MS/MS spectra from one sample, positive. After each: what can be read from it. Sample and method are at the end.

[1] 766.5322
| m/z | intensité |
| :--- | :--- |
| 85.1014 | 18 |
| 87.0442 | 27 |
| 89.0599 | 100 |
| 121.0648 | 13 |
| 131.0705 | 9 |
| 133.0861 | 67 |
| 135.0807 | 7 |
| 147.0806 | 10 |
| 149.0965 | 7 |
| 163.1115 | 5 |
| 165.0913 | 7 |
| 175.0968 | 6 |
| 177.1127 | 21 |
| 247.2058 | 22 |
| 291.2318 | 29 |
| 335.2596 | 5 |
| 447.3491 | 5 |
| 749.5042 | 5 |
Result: [M+NH4]+ of C39H72O13; a weak lead is CCCCCCCCCc1ccc(OCCOCCOCCOCCOCCOCCOCCOCCOCCOCCOCCOCCO)cc1 or something close to it. RT 10.6 min.
Annotated peaks: 749.5042: C39H73O13+ (NH3 lost); 291.2318: C19H31O2+; 247.2058: C17H27O+; 177.1127: C8H17O4+; 175.0968: C8H15O4+; 165.0913: C10H13O2+; 163.1115: C11H15O+; 149.0965: C10H13O+; 147.0806: C10H11O+; 135.0807: C9H11O+; 133.0861: C6H13O3+; 131.0705: C6H11O3+; 121.0648: C8H9O+; 89.0599: C4H9O2+; 87.0442: C4H7O2+; 85.1014: C6H13+
Chance of each structure for C39H72O13 [M+NH4]+: CCCCCCCCCc1ccc(OCCOCCOCCOCCOCCOCCOCCOCCOCCOCCOCCOCCO)cc1: 0.33; CCCCCCC(C)(C)c1ccc(OCCOCCOCCOCCOCCOCCOCCOCCOCCOCCOCCOCCO)cc1: 0.04; none of these: 0.63

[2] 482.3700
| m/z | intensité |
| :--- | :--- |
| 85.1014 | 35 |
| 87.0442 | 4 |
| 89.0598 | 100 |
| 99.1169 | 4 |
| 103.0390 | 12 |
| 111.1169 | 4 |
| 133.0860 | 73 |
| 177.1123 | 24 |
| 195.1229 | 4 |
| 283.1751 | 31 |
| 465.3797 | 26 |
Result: Likely formula C24H48O8 ([M+NH4]+, ion C24H52NO8+). RT 10.8 min.
Annotated peaks: 283.1751: C12H27O7+; 195.1229: C8H19O5+; 177.1123: C8H17O4+; 133.0860: C6H13O3+; 111.1169: C8H15+; 103.0390: C4H7O3+; 99.1169: C7H15+; 89.0598: C4H9O2+; 87.0442: C4H7O2+; 85.1014: C6H13+
Chance of each structure for C24H48O8 [M+NH4]+: 3,6,9,12,15,18-Hexaoxatriacontanoic acid, CCCCCCCCCCCCOCCOCCOCCOCCOCCOCC(=O)O: 0.24; none of these: 0.76

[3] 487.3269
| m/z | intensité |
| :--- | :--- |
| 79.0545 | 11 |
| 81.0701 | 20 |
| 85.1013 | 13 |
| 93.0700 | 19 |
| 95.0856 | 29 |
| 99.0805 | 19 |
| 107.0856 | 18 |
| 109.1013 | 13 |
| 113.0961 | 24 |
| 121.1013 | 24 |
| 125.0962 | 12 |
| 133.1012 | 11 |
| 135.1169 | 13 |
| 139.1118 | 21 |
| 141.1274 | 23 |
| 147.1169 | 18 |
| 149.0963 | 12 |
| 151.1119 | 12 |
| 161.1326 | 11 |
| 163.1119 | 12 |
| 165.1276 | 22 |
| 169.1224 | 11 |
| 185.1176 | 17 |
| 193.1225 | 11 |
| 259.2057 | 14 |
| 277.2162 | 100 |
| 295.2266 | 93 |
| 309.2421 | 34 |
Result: Tentative composition C26H47O8+. This ion alone may not settle the call. RT 10.5 min.
Annotated peaks: 309.2421: C19H33O3+; 295.2266: C18H31O3+; 277.2162: C18H29O2+; 259.2057: C18H27O+; 193.1225: C12H17O2+; 185.1176: C10H17O3+; 169.1224: C10H17O2+; 165.1276: C11H17O+; 163.1119: C11H15O+; 161.1326: C12H17+; 151.1119: C10H15O+; 149.0963: C10H13O+; 147.1169: C11H15+; 141.1274: C9H17O+; 139.1118: C9H15O+; 135.1169: C10H15+; 133.1012: C10H13+; 125.0962: C8H13O+; 121.1013: C9H13+; 113.0961: C7H13O+; 109.1013: C8H13+; 107.0856: C8H11+; 99.0805: C6H11O+; 95.0856: C7H11+; 93.0700: C7H9+; 85.1013: C6H13+; 81.0701: C6H9+; 79.0545: C6H7+

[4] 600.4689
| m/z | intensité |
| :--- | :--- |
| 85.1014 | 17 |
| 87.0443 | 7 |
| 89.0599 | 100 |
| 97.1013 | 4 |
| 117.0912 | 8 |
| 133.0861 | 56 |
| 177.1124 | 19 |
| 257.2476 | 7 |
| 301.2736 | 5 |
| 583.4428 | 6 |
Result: [M+NH4]+ of C30H62O10; a weak lead is CCCCCCCCCCOCC(C)OCC(C)OCCOCCOCCOCCOCCOCCOCCO or something close to it. Class: Organooxygen compounds. RT 10.8 min.
Annotated peaks: 583.4428: C30H63O10+ (NH3 lost); 301.2736: C18H37O3+; 257.2476: C16H33O2+; 177.1124: C8H17O4+; 133.0861: C6H13O3+; 117.0912: C6H13O2+; 97.1013: C7H13+; 89.0599: C4H9O2+; 87.0443: C4H7O2+; 85.1014: C6H13+
Chance of each structure for C30H62O10 [M+NH4]+: CCCCCCCCCCOCC(C)OCC(C)OCCOCCOCCOCCOCCOCCOCCO: 0.50; Polidocanol, CCCCCCCCCCCCOCCOCCOCCOCCOCCOCCOCCOCCOCCO: 0.03; none of these: 0.47

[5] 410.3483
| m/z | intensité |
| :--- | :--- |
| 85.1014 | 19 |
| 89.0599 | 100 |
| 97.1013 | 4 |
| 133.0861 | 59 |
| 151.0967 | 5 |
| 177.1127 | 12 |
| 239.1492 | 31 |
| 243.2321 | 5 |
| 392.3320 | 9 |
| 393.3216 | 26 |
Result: [M+NH4]+ of C21H44O6; a weak lead is 2-[2-[2-[2-(2-undecoxyethoxy)ethoxy]ethoxy]ethoxy]ethanol, CCCCCCCCCCCOCCOCCOCCOCCOCCO or something close to it. Class: Organooxygen compounds. RT 10.6 min.
Annotated peaks: 393.3216: C21H45O6+ (NH3 lost); 239.1492: C10H23O6+; 151.0967: C6H15O4+; 97.1013: C7H13+; 85.1014: C6H13+
Chance of each structure for C21H44O6 [M+NH4]+: 2-[2-[2-[2-(2-undecoxyethoxy)ethoxy]ethoxy]ethoxy]ethanol, CCCCCCCCCCCOCCOCCOCCOCCOCCO: 0.65; CC(C)CCCCCCCCOCCOCCOCCOCCOCCO: 0.05; none of these: 0.30

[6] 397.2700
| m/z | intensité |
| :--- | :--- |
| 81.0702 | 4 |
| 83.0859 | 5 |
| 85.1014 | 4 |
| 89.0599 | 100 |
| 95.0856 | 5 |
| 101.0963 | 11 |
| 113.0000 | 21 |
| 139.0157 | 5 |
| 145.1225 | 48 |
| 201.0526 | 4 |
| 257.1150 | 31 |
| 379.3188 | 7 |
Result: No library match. No formula scored well. Fragments with one fitting formula: 145.1225 C8H17O2+, 101.0963 C6H13O+, 89.0599 C4H9O2+, 83.0859 C6H11+. RT 10.5 min.

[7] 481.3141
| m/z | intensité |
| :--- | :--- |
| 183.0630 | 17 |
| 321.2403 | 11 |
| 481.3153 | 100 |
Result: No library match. Ranked ion formulas (unconfirmed): C25H46NaO7+ 0.53. Top candidate: [M+Na]+ of C25H46O7. Assuming C25H46NaO7+: assigned ions: 321.2403 C18H34NaO3+, 183.0630 C7H12NaO4+. RT 10.6 min.

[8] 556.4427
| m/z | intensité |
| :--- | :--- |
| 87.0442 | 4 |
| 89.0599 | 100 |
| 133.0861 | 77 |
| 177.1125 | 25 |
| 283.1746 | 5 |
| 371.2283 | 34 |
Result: [M+NH4]+ of C28H58O9; probably Octaethylene glycol monododecyl ether, CCCCCCCCCCCCOCCOCCOCCOCCOCCOCCOCCOCCO or a near isomer. Class: Organooxygen compounds. RT 10.8 min.
Annotated peaks: 371.2283: C16H35O9+; 283.1746: C12H27O7+; 177.1125: C8H17O4+; 133.0861: C6H13O3+; 89.0599: C4H9O2+; 87.0442: C4H7O2+
Chance of each structure for C28H58O9 [M+NH4]+: Octaethylene glycol monododecyl ether, CCCCCCCCCCCCOCCOCCOCCOCCOCCOCCOCCOCCO: 0.75; none of these: 0.25

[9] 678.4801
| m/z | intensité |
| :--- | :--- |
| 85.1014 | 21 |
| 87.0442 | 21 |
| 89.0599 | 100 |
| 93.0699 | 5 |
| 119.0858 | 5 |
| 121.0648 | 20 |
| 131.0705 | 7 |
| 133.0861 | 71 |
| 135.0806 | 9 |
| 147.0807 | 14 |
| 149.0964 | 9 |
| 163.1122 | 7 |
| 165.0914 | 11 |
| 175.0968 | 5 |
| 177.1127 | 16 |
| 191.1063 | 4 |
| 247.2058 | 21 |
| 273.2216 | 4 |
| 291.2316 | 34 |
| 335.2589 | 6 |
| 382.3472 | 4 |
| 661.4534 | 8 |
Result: [M+NH4]+ of C35H64O11; a weak lead is CCCCCCCCCc1ccc(OCCOCCOCCOCCOCCOCCOCCOCCOCCOCCO)cc1 or something close to it. Class: Phenol ethers. RT 10.7 min.
Annotated peaks: 661.4534: C35H65O11+ (NH3 lost); 335.2589: C21H35O3+; 291.2316: C19H31O2+; 273.2216: C19H29O+; 247.2058: C17H27O+; 191.1063: C12H15O2+; 177.1127: C8H17O4+; 175.0968: C8H15O4+; 165.0914: C10H13O2+; 163.1122: C11H15O+; 149.0964: C10H13O+; 147.0807: C10H11O+; 135.0806: C9H11O+; 133.0861: C6H13O3+; 131.0705: C6H11O3+; 121.0648: C8H9O+; 119.0858: C9H11+; 93.0699: C7H9+; 89.0599: C4H9O2+; 87.0442: C4H7O2+; 85.1014: C6H13+
Chance of each structure for C35H64O11 [M+NH4]+: CCCCCCCCCc1ccc(OCCOCCOCCOCCOCCOCCOCCOCCOCCOCCO)cc1: 0.18; CCCCCCC(C)(C)c1ccc(OCCOCCOCCOCCOCCOCCOCCOCCOCCOCCO)cc1: 0.14; CC(C)CC(C)CC(C)c1ccc(OCCOCCOCCOCCOCCOCCOCCOCCOCCOCCO)cc1: 0.06; none of these: 0.62

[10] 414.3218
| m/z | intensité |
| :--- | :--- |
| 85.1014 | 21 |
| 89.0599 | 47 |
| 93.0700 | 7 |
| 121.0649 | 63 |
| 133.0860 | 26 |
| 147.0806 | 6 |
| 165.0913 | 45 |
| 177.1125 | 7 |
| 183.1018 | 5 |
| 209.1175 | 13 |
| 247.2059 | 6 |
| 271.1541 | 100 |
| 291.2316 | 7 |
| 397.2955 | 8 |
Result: Likely formula C23H40O5 ([M+NH4]+, ion C23H44NO5+). RT 10.7 min.
Annotated peaks: 397.2955: C23H41O5+ (NH3 lost); 271.1541: C14H23O5+; 209.1175: C12H17O3+; 183.1018: C10H15O3+; 165.0913: C10H13O2+; 147.0806: C10H11O+; 121.0649: C8H9O+; 93.0700: C7H9+; 85.1014: C6H13+
Chance of each structure for C23H40O5 [M+NH4]+: CCCCCCC(C)(C)c1ccc(OCCOCCOCCOCCO)cc1: 0.30; none of these: 0.70

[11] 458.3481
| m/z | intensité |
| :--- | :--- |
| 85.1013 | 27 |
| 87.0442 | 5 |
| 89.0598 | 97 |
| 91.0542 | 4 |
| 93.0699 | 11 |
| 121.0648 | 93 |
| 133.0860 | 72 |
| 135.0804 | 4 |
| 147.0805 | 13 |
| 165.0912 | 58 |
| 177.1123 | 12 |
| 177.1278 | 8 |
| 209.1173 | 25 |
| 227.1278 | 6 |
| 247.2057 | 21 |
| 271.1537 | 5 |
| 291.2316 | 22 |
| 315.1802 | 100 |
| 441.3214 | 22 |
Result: [M+NH4]+ of C25H44O6; a weak lead is CCCCCCCCCc1ccc(OCCOCCOCCOCCOCCO)cc1 or something close to it. Class: Benzene and substituted derivatives. RT 10.7 min.
Annotated peaks: 441.3214: C25H45O6+ (NH3 lost); 315.1802: C16H27O6+; 271.1537: C14H23O5+; 247.2057: C17H27O+; 227.1278: C12H19O4+; 209.1173: C12H17O3+; 177.1278: C12H17O+; 165.0912: C10H13O2+; 147.0805: C10H11O+; 135.0804: C9H11O+; 121.0648: C8H9O+; 93.0699: C7H9+; 91.0542: C7H7+; 87.0442: C4H7O2+; 85.1013: C6H13+
Chance of each structure for C25H44O6 [M+NH4]+: CCCCCCC(C)(C)c1ccc(OCCOCCOCCOCCOCCO)cc1: 0.28; CCCCCCCCCc1ccc(OCCOCCOCCOCCOCCO)cc1: 0.14; none of these: 0.58

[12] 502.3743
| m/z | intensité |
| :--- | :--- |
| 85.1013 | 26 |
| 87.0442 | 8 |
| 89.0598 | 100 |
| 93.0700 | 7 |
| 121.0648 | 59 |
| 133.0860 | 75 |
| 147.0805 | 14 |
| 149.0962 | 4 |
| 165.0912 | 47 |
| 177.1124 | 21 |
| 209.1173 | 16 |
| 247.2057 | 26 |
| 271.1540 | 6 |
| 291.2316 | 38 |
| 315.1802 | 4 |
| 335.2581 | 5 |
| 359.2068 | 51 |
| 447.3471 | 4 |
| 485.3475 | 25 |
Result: [M+NH4]+ of C27H48O7; a weak lead is CCCCCCCCCc1ccc(OCCOCCOCCOCCOCCOCCO)cc1 or something close to it. Class: Benzene and substituted derivatives. RT 10.7 min.
Annotated peaks: 485.3475: C27H49O7+ (NH3 lost); 359.2068: C18H31O7+; 315.1802: C16H27O6+; 271.1540: C14H23O5+; 247.2057: C17H27O+; 209.1173: C12H17O3+; 165.0912: C10H13O2+; 149.0962: C10H13O+; 147.0805: C10H11O+; 121.0648: C8H9O+; 93.0700: C7H9+; 87.0442: C4H7O2+; 85.1013: C6H13+
Chance of each structure for C27H48O7 [M+NH4]+: CCCCCCC(C)(C)c1ccc(OCCOCCOCCOCCOCCOCCO)cc1: 0.21; CCCCCCCCCc1ccc(OCCOCCOCCOCCOCCOCCO)cc1: 0.14; none of these: 0.65

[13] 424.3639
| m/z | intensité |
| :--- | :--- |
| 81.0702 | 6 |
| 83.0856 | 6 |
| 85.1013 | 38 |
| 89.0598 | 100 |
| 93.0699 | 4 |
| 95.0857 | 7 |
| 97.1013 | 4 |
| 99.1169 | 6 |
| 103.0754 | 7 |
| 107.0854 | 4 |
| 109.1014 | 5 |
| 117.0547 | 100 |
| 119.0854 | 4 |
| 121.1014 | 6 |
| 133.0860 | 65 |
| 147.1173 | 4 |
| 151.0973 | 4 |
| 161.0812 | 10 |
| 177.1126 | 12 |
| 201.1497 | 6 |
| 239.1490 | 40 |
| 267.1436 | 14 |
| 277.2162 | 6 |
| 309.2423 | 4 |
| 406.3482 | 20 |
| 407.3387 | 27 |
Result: [M+NH4]+ of C22H46O6; probably Laureth-5, CCCCCCCCCCCCOCCOCCOCCOCCOCCO or a near isomer. Class: Organooxygen compounds. RT 10.8 min.
Annotated peaks: 239.1490: C10H23O6+; 161.0812: C7H13O4+; 151.0973: C6H15O4+; 147.1173: C11H15+; 121.1014: C9H13+; 119.0854: C9H11+; 117.0547: C5H9O3+; 109.1014: C8H13+; 107.0854: C8H11+; 103.0754: C5H11O2+; 99.1169: C7H15+; 97.1013: C7H13+; 95.0857: C7H11+; 93.0699: C7H9+; 85.1013: C6H13+; 83.0856: C6H11+; 81.0702: C6H9+
Chance of each structure for C22H46O6 [M+NH4]+: Laureth-5, CCCCCCCCCCCCOCCOCCOCCOCCOCCO: 0.47; CCCCCCCC(C)CCCOCCOCCOCCOCCOCCO: 0.04; CCCCCCC(C)CCCCOCCOCCOCCOCCOCCO: 0.03; none of these: 0.46

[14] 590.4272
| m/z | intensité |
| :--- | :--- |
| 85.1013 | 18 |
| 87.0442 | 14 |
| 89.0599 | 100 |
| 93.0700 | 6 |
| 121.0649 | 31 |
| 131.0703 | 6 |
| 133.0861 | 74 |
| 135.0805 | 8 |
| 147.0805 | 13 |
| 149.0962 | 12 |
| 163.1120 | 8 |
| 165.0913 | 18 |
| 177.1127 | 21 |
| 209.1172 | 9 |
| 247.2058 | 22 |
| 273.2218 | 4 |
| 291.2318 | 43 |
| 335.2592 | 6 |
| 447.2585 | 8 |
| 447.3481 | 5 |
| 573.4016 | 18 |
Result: [M+NH4]+ of C31H56O9; a weak lead is CCCCCCCCCc1ccc(OCCOCCOCCOCCOCCOCCOCCOCCO)cc1 or something close to it. Class: Phenol ethers. RT 10.7 min.
Annotated peaks: 573.4016: C31H57O9+ (NH3 lost); 447.3481: C28H47O4+; 447.2585: C22H39O9+; 291.2318: C19H31O2+; 273.2218: C19H29O+; 247.2058: C17H27O+; 209.1172: C12H17O3+; 165.0913: C10H13O2+; 163.1120: C11H15O+; 149.0962: C10H13O+; 147.0805: C10H11O+; 135.0805: C9H11O+; 131.0703: C6H11O3+; 121.0649: C8H9O+; 93.0700: C7H9+; 87.0442: C4H7O2+; 85.1013: C6H13+
Chance of each structure for C31H56O9 [M+NH4]+: CCCCCCCCCc1ccc(OCCOCCOCCOCCOCCOCCOCCOCCO)cc1: 0.30; CCCCCCC(C)(C)c1ccc(OCCOCCOCCOCCOCCOCCOCCOCCO)cc1: 0.20; none of these: 0.50

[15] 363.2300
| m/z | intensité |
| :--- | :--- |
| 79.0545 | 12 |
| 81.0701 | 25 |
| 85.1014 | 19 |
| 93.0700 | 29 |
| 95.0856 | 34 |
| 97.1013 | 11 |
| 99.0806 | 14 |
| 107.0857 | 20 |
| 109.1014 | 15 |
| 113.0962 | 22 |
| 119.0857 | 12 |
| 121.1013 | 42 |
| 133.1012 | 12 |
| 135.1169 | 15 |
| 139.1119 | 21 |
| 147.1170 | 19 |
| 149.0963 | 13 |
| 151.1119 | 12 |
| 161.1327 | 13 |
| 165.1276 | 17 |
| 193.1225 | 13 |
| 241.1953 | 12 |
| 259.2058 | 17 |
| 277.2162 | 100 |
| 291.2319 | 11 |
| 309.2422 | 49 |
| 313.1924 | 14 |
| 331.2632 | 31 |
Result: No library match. No formula scored well. Fragments with one fitting formula: 165.1276 C11H17O+, 161.1327 C12H17+, 151.1119 C10H15O+, 149.0963 C10H13O+, 147.1170 C11H15+, 139.1119 C9H15O+, 135.1169 C10H15+, 133.1012 C10H13+, 121.1013 C9H13+, 119.0857 C9H11+, 113.0962 C7H13O+, 109.1014 C8H13+, 107.0857 C8H11+, 99.0806 C6H11O+, 97.1013 C7H13+, 95.0856 C7H11+, 93.0700 C7H9+, 85.1014 C6H13+, 81.0701 C6H9+, 79.0545 C6H7+. RT 10.7 min.

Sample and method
Source given for the study: environmental samples
MS platform: Q Exactive
Material: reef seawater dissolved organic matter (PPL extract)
Extract: solid-phase extraction (PPL)
Setting: coral reef, Moorea
Data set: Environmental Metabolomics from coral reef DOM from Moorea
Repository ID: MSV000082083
